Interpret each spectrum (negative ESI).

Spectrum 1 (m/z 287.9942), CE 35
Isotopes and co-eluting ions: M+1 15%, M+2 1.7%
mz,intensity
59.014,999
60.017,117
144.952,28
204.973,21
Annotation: Small ions: 59.014 C2H3O2-. Candidate ion formulas, none certain: C8H8N3O5P2-, score 0.17. Observed at 7.8 min.

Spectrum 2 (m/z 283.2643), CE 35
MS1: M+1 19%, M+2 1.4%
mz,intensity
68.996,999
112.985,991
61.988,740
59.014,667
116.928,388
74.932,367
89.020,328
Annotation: Ion formula probably C18H35O2-. Some main peaks are unassigned, so the spectrum may be mixed. Observed at 7.9 min.

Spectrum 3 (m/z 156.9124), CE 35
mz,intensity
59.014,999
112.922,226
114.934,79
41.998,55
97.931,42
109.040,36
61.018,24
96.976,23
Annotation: Unassigned. The spectrum may be mixed. Observed at 7.9 min.

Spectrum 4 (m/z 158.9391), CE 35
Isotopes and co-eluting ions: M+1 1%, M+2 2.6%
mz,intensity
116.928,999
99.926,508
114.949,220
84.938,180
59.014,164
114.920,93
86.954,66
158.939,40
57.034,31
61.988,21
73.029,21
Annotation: Reads as inorganic or metal-containing ion. Observed at 7.8 min.

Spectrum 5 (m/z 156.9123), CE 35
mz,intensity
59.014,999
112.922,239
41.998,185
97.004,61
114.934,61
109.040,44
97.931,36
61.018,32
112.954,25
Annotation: No annotation. The spectrum may be mixed. Observed at 7.8 min.

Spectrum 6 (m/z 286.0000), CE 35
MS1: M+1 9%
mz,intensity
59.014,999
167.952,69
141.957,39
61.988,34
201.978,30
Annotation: Small ions: 59.014 C2H3O2-. Candidate ion formulas, none certain: C5H10N3O7P2-, score 0.19; C6H10ClN3O6P-, score 0.15. Observed at 7.8 min.

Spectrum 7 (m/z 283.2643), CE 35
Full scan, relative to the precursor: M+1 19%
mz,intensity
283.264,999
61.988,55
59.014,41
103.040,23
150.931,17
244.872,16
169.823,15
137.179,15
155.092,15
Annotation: The ion is C18H35O2-. Observed at 7.8 min.

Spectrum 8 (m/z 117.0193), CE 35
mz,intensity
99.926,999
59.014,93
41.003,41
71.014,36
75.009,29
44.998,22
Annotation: The ion is C4H5O4-. Some main peaks are unassigned, so the spectrum may be mixed. The spectrum may be mixed. Observed at 7.8 min.

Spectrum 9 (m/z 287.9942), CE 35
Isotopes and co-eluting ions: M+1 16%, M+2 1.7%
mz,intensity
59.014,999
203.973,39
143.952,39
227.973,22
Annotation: Small ions: 59.014 C2H3O2-. Candidate ion formulas, none certain: C8H8N3O5P2-, score 0.23. Observed at 7.8 min.

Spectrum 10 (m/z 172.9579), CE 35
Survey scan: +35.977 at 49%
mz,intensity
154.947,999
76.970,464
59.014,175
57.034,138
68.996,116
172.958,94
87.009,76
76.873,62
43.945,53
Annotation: Reads as inorganic or metal-containing ion. Observed at 7.8 min.

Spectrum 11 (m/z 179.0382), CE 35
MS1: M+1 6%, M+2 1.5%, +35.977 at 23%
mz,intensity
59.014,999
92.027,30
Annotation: Likely formula C6H12O4S ([M-H]-, ion C6H11O4S-). This scan alone may not settle the call. Observed at 7.8 min.
Assigned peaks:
  m/z 59.014 C2H3O2-

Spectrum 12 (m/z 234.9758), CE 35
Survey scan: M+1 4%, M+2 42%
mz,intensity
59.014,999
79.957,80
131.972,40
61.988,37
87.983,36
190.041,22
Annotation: Small ions: 59.014 C2H3O2-. Candidate ion formulas, none certain: C6H4ClN2O6-, score 0.21. Observed at 7.8 min.

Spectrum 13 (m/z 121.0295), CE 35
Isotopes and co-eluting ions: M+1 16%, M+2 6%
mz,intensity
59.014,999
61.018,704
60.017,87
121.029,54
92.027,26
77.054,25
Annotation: Likely formula C7H6O2 ([M-H]-, ion C7H5O2-). Observed at 7.8 min.

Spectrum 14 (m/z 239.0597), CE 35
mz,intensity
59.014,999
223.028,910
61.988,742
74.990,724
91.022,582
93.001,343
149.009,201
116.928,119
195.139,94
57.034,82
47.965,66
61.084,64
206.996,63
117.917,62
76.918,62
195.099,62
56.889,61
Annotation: Mass differences fit C6H10O4 to 93.001. Small ions: 59.014 C2H3O2-, 57.034 C3H5O-. Observed at 7.8 min.

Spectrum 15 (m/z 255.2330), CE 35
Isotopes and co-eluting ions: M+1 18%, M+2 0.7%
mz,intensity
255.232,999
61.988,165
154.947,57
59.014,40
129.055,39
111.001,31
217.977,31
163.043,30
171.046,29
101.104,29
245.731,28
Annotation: Ion formula probably C16H31O2-. Observed at 7.8 min.

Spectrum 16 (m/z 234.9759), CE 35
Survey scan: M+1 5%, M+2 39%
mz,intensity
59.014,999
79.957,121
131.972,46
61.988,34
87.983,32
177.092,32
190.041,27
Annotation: Small ions: 59.014 C2H3O2-. Candidate ion formulas, none certain: C6H4ClN2O6-, score 0.21. Observed at 7.9 min.

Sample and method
Sample origin: Homo sapiens
Acquired on: Thermo Orbitrap Fusion Lumos Tribrid
Study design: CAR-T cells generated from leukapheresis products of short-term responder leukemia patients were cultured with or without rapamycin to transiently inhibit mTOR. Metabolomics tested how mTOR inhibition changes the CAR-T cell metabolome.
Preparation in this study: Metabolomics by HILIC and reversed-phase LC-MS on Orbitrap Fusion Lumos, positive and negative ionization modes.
Sample metadata: material: CAR-T cells; health: leukemia, short-term responder to CD19 CAR T therapy; method: HILIC negative mode; treatment: untreated control
Study: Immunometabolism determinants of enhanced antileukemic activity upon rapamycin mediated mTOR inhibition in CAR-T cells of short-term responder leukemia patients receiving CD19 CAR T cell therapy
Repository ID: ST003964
